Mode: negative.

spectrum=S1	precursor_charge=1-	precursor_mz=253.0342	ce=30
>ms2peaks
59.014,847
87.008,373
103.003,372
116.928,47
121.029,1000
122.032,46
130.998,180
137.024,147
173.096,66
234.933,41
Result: [M-H]- of C11H10O7; best candidate, uncertain: Benzoyl meso-tartaric acid, O=C(OC(C(=O)O)C(O)C(=O)O)c1ccccc1. Class: Benzene and substituted derivatives. The spectrum may be mixed. RT = 3.0 min.
Candidates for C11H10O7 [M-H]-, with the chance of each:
- Benzoyl meso-tartaric acid, O=C(OC(C(=O)O)C(O)C(=O)O)c1ccccc1 (65%)
- 4-benzoyloxy-2,3-dihydroxy-4-oxobutanoic acid, O=C(OC(=O)C(O)C(O)C(=O)O)c1ccccc1 (8%)
- something else (27%)
Peak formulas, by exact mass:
- 59.014 = C2H3O2-
- 87.008 = C3H3O3-
- 103.003 = C3H3O4-
- 121.029 = C7H5O2-
- 130.998 = C4H3O5-
- 137.024 = C7H5O3-

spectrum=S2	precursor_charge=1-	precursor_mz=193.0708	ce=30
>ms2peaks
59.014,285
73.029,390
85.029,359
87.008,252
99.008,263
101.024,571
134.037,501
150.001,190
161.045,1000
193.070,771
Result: Likely Quebrachitol, COC1C(O)C(O)C(O)C(O)C1O or a close isomer (C7H14O6, [M-H]-). Class: Organooxygen compounds. RT = 2.9 min.
Candidates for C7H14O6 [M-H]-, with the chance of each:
- Quebrachitol, COC1C(O)C(O)C(O)C(O)C1O (77%)
- something else (23%)
Peak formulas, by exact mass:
- 59.014 = C2H3O2-
- 73.029 = C3H5O2-
- 85.029 = C4H5O2-
- 87.008 = C3H3O3-
- 99.008 = C4H3O3- loss of C3H10O3
- 101.024 = C4H5O3- loss of C3H8O3
- 161.045 = C6H9O5- loss of CH4O
- 193.070 = C7H13O6- precursor

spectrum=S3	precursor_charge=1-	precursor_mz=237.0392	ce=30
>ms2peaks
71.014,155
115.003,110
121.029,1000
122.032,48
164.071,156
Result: [M-H]- of C11H10O6; best candidate, uncertain: 2-(benzoyloxy)butanedioic acid, O=C(O)CC(OC(=O)c1ccccc1)C(=O)O. Class: Benzene and substituted derivatives. RT = 2.9 min.
Candidates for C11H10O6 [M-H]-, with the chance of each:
- 2-(benzoyloxy)butanedioic acid, O=C(O)CC(OC(=O)c1ccccc1)C(=O)O (68%)
- something else (32%)
Peak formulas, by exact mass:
- 71.014 = C3H3O2-
- 115.003 = C4H3O4-
- 121.029 = C7H5O2-

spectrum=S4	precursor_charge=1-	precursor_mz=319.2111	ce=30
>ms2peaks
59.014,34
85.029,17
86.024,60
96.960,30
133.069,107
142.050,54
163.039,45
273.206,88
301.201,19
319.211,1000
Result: Composition C16H31O6-; not identified further. RT = 3.1 min

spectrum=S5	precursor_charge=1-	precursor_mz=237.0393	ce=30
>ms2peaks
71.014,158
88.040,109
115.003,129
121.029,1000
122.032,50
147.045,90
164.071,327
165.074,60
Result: [M-H]- of C11H10O6; best candidate, uncertain: 2-(benzoyloxy)butanedioic acid, O=C(O)CC(OC(=O)c1ccccc1)C(=O)O. Class: Benzene and substituted derivatives. RT = 2.8 min.
Candidates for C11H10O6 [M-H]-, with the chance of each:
- 2-(benzoyloxy)butanedioic acid, O=C(O)CC(OC(=O)c1ccccc1)C(=O)O (66%)
- something else (34%)
Peak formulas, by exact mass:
- 71.014 = C3H3O2-
- 115.003 = C4H3O4-
- 121.029 = C7H5O2-
- 147.045 = C9H7O2- loss of C2H2O4

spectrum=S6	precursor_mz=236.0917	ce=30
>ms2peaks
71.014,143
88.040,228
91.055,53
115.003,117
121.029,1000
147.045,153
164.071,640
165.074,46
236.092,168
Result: [M-H]- of C12H15NO4; a weak lead is N-lactoyl-phenylalanine, CC(O)C(=O)NC(Cc1ccccc1)C(=O)O or something close to it. The spectrum may be mixed. RT = 2.8 min.
Candidates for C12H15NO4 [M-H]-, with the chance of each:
- N-lactoyl-phenylalanine, CC(O)C(=O)NC(Cc1ccccc1)C(=O)O (9%)
- 1-carboxyethylphenylalanine, CC(NC(Cc1ccccc1)C(=O)O)C(=O)O (6%)
- something else (85%)
Peak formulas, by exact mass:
- 71.014 = C3H3O2-
- 88.040 = C3H6NO2-
- 91.055 = C7H7-
- 115.003 = C4H3O4-
- 121.029 = C7H5O2-
- 147.045 = C9H7O2- loss of C3H7NO2
- 164.071 = C9H10NO2- loss of C3H4O2
- 236.092 = C12H14NO4- precursor

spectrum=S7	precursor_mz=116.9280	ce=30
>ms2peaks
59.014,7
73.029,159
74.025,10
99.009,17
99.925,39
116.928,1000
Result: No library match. No formula scored well. RT = 2.8 min

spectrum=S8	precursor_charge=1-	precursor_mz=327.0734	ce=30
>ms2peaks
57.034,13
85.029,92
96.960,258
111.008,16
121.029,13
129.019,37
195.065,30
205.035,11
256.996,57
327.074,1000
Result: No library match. Ranked ion formulas (unconfirmed): C11H19O9S- (score 0.53, explains 97%). If C11H19O9S-: fragments: 256.996 C6H9O9S-, 205.035 C7H9O7-, 195.065 C10H11O4-, 129.019 C5H5O4-, 121.029 C7H5O2-, 111.008 C5H3O3-, 96.960 HO4S-, 85.029 C4H5O2-, 57.034 C3H5O-. RT = 2.8 min

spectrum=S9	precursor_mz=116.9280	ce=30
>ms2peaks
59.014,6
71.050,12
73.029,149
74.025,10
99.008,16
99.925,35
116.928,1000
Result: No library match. No formula scored well. RT = 2.7 min

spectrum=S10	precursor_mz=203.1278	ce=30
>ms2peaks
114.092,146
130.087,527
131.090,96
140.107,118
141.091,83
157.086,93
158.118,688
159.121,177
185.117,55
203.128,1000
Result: Ion formula probably C10H19O4-. The spectrum may be mixed. RT = 2.8 min

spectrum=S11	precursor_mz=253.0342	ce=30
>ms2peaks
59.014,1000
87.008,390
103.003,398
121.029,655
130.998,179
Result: [M-H]- of C11H10O7; best candidate, uncertain: Benzoyl meso-tartaric acid, O=C(OC(C(=O)O)C(O)C(=O)O)c1ccccc1. The spectrum may be mixed. RT = 3.2 min.
Candidates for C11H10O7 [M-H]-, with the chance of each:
- Benzoyl meso-tartaric acid, O=C(OC(C(=O)O)C(O)C(=O)O)c1ccccc1 (67%)
- 4-benzoyloxy-2,3-dihydroxy-4-oxobutanoic acid, O=C(OC(=O)C(O)C(O)C(=O)O)c1ccccc1 (8%)
- something else (25%)
Peak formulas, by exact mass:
- 59.014 = C2H3O2-
- 87.008 = C3H3O3-
- 103.003 = C3H3O4-
- 121.029 = C7H5O2-
- 130.998 = C4H3O5-

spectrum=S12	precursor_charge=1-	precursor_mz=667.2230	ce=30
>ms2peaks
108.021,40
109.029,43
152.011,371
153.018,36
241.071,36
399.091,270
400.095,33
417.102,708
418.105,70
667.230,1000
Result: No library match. Ranked ion formulas (unconfirmed): C32H35N4O12- (score 0.18, explains 94%). Low-mass fragments fit 109.029 C6H5O2-. RT = 3.4 min

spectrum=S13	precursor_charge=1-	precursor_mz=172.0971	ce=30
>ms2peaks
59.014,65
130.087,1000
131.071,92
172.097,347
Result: [M-H]- of C8H15NO3; a weak lead is N-acetyl-l-leucine, CC(=O)NC(CC(C)C)C(=O)O or something close to it. RT = 2.8 min.
Candidates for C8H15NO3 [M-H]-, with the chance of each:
- N-acetyl-l-leucine, CC(=O)NC(CC(C)C)C(=O)O (52%)
- N-Acetyl-allo-isoleucine, CCC(C)C(NC(C)=O)C(=O)O (19%)
- something else (29%)
Peak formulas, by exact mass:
- 59.014 = C2H3O2-
- 130.087 = C6H12NO2- loss of C2H2O
- 131.071 = C6H11O3- loss of C2H3N
- 172.097 = C8H14NO3- precursor

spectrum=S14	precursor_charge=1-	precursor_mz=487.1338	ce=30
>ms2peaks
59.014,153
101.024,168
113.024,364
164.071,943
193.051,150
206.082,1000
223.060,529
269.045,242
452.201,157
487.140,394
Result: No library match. No formula scored well. Low-mass fragments fit 113.024 C5H5O3-, 101.024 C4H5O3-, 59.014 C2H3O2-. RT = 2.7 min

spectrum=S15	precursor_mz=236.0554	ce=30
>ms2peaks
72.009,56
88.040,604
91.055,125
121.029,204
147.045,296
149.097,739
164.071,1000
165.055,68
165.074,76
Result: [M-H]- of C11H11NO5, probably N-(carboxycarbonyl)-phenylalanine, O=C(O)C(=O)NC(Cc1ccccc1)C(=O)O. Class: Carboxylic acids and derivatives. RT = 3.1 min.
Candidates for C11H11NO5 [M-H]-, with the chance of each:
- N-(carboxycarbonyl)-phenylalanine, O=C(O)C(=O)NC(Cc1ccccc1)C(=O)O (74%)
- something else (26%)
Peak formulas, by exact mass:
- 72.009 = C2H2NO2-
- 88.040 = C3H6NO2-
- 91.055 = C7H7- (*Cc1ccccc1)
- 121.029 = C7H5O2-
- 147.045 = C9H7O2- (*C(Cc1ccccc1)C(=O)O)
- 164.071 = C9H10NO2- (*NC(Cc1ccccc1)C(=O)O)
- 165.055 = C9H9O3- loss of C2HNO2

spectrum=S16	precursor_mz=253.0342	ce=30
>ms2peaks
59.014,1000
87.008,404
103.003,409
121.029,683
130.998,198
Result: [M-H]- of C11H10O7; best candidate, uncertain: Benzoyl meso-tartaric acid, O=C(OC(C(=O)O)C(O)C(=O)O)c1ccccc1. Class: Benzene and substituted derivatives. The spectrum may be mixed. RT = 3.1 min.
Candidates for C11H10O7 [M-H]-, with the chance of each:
- Benzoyl meso-tartaric acid, O=C(OC(C(=O)O)C(O)C(=O)O)c1ccccc1 (67%)
- 4-benzoyloxy-2,3-dihydroxy-4-oxobutanoic acid, O=C(OC(=O)C(O)C(O)C(=O)O)c1ccccc1 (8%)
- something else (25%)
Peak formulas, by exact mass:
- 59.014 = C2H3O2-
- 87.008 = C3H3O3-
- 103.003 = C3H3O4-
- 121.029 = C7H5O2-
- 130.998 = C4H3O5-

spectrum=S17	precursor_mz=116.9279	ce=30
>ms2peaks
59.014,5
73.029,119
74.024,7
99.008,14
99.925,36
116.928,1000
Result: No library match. No formula scored well. RT = 3.1 min

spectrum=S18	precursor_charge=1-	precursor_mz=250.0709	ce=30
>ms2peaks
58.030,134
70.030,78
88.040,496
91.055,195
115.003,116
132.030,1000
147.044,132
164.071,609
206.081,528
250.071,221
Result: [M-H]- of C12H13NO5; best candidate, uncertain: Phenylacetylaspartic acid, O=C(O)CC(NC(=O)Cc1ccccc1)C(=O)O. RT = 2.7 min.
Candidates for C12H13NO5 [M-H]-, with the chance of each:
- Phenylacetylaspartic acid, O=C(O)CC(NC(=O)Cc1ccccc1)C(=O)O (52%)
- something else (48%)
Peak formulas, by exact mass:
- 58.030 = C2H4NO-
- 70.030 = C3H4NO-
- 88.040 = C3H6NO2-
- 91.055 = C7H7-
- 115.003 = C4H3O4-
- 132.030 = C4H6NO4-
- 147.044 = C9H7O2-
- 164.071 = C9H10NO2- loss of C3H2O3
- 206.081 = C11H12NO3- loss of CO2
- 250.071 = C12H12NO5- precursor

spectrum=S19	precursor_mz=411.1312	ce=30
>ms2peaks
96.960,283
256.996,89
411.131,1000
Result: Ion C16H27O10S-, likely [M-H]- of C16H28O10S; structure open. RT = 3.4 min.
Peak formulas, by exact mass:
- 96.960 = HO4S-
- 256.996 = C6H9O9S-
- 411.131 = C16H27O10S- precursor

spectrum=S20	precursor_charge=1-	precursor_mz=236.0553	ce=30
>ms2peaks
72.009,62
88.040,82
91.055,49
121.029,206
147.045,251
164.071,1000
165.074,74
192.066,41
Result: [M-H]- of C11H11NO5, probably N-(carboxycarbonyl)-phenylalanine, O=C(O)C(=O)NC(Cc1ccccc1)C(=O)O. RT = 3.2 min.
Candidates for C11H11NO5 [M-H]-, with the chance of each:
- N-(carboxycarbonyl)-phenylalanine, O=C(O)C(=O)NC(Cc1ccccc1)C(=O)O (74%)
- something else (26%)
Peak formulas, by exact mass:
- 72.009 = C2H2NO2-
- 88.040 = C3H6NO2-
- 91.055 = C7H7- (*Cc1ccccc1)
- 121.029 = C7H5O2-
- 147.045 = C9H7O2- (*C(Cc1ccccc1)C(=O)O)
- 164.071 = C9H10NO2- (*NC(Cc1ccccc1)C(=O)O)
- 192.066 = C10H10NO3- loss of CO2

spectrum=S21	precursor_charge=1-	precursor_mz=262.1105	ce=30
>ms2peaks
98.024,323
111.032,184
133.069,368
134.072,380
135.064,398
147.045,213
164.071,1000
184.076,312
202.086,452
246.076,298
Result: Composition C11H20NO4S-; not identified further. A better scan would help confirm this. RT = 2.9 min.
Peak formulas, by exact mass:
- 98.024 = C4H4NO2-
- 111.032 = C5H5NO2-•
- 133.069 = C6H13OS-
- 147.045 = C9H7O2-
- 164.071 = C9H10NO2- loss of C2H10O2S

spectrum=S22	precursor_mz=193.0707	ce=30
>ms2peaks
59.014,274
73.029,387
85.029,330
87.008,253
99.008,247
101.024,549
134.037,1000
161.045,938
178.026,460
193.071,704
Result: Likely Quebrachitol, COC1C(O)C(O)C(O)C(O)C1O or a close isomer (C7H14O6, [M-H]-). Class: Organooxygen compounds. RT = 3.0 min.
Candidates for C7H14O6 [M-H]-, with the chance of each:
- Quebrachitol, COC1C(O)C(O)C(O)C(O)C1O (76%)
- something else (24%)
Peak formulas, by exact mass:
- 59.014 = C2H3O2-
- 73.029 = C3H5O2-
- 85.029 = C4H5O2-
- 87.008 = C3H3O3-
- 99.008 = C4H3O3- loss of C3H10O3
- 101.024 = C4H5O3- loss of C3H8O3
- 161.045 = C6H9O5- loss of CH4O
- 193.071 = C7H13O6- precursor

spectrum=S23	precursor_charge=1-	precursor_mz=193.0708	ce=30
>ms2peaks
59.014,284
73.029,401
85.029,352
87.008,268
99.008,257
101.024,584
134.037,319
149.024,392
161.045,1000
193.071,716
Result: Likely Quebrachitol, COC1C(O)C(O)C(O)C(O)C1O or a close isomer (C7H14O6, [M-H]-). RT = 3.1 min.
Candidates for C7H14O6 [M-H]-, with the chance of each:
- Quebrachitol, COC1C(O)C(O)C(O)C(O)C1O (77%)
- something else (23%)
Peak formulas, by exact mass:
- 59.014 = C2H3O2-
- 73.029 = C3H5O2-
- 85.029 = C4H5O2-
- 87.008 = C3H3O3-
- 99.008 = C4H3O3- loss of C3H10O3
- 101.024 = C4H5O3- loss of C3H8O3
- 161.045 = C6H9O5- loss of CH4O
- 193.071 = C7H13O6- precursor

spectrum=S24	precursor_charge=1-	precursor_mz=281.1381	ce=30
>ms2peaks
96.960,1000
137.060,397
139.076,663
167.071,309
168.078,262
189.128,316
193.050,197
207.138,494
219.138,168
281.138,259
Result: Ion C15H21O5-, likely [M-H]- of C15H22O5; structure open. RT = 2.9 min.
Candidates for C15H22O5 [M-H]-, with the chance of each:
- CC(C=CC1(O)C2(C)COC1(C)CC(O)C2)=CC(=O)O (31%)
- something else (69%)
Peak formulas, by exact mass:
- 137.060 = C8H9O2-
- 139.076 = C8H11O2-
- 167.071 = C9H11O3-
- 168.078 = C9H12O3-•
- 189.128 = C13H17O- loss of C2H4O4
- 193.050 = C10H9O4- loss of C5H12O
- 207.138 = C13H19O2- loss of C2H2O3
- 219.138 = C14H19O2- loss of CH2O3
- 281.138 = C15H21O5- precursor

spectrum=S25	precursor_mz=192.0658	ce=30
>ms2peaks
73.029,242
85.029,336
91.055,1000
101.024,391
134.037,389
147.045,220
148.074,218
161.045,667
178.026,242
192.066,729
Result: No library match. No formula scored well. Neutral losses: CH3NO to 147.045. Low-mass fragments fit 101.024 C4H5O3-, 91.055 C7H7-, 85.029 C4H5O2-, 73.029 C3H5O2-. RT = 2.8 min

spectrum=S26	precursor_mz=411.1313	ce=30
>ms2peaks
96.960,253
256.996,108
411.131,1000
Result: Ion C16H27O10S-, likely [M-H]- of C16H28O10S; structure open. RT = 3.3 min.
Peak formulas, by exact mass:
- 96.960 = HO4S-
- 256.996 = C6H9O9S-
- 411.131 = C16H27O10S- precursor

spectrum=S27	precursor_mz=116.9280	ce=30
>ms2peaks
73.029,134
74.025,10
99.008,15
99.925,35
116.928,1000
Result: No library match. No formula scored well. RT = 3.0 min

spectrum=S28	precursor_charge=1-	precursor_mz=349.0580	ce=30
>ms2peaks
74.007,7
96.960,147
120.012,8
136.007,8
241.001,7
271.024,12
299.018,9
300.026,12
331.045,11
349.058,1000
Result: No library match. Ranked ion formulas (unconfirmed): C13H17O9S- (score 0.39, explains 45%). RT = 3.0 min

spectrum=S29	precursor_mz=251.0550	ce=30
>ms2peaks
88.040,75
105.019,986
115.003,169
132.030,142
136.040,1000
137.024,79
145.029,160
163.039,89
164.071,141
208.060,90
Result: Composition C12H11O6-; not identified further. RT = 2.8 min.
Peak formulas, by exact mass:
- 105.019 = C3H5O4-
- 115.003 = C4H3O4-
- 137.024 = C7H5O3-
- 145.029 = C9H5O2-
- 163.039 = C9H7O3- loss of C3H4O3

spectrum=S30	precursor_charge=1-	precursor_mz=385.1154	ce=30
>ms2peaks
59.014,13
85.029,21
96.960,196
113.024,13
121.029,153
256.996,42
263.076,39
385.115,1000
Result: Ion formula probably C14H25O10S-. A better scan would help confirm this. RT = 2.8 min.
Candidates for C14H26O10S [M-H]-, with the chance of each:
- 3,4-dihydroxy-6-octoxy-5-sulfooxyoxane-2-carboxylic acid, CCCCCCCCOC1OC(C(=O)O)C(O)C(O)C1OS(=O)(=O)O (8%)
- CCCCCCCC(=O)C(O)C1OC(O)C(O)C(O)C1OS(=O)(=O)O (4%)
- something else (88%)
Peak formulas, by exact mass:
- 59.014 = C2H3O2-
- 85.029 = C4H5O2-
- 96.960 = HO4S-
- 113.024 = C5H5O3-
- 121.029 = C7H5O2-
- 256.996 = C6H9O9S-
- 263.076 = C10H15O8-
- 385.115 = C14H25O10S- precursor

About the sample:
Sample origin: Medicago sativa (alfalfa silage)
Instrument: Thermo Orbitrap Exploris 120
Treatment: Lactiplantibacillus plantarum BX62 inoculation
Material: alfalfa silage
Method: negative mode
Sample metadata: factor: BX62 inoculation; sample source: BX62 Silage
Project: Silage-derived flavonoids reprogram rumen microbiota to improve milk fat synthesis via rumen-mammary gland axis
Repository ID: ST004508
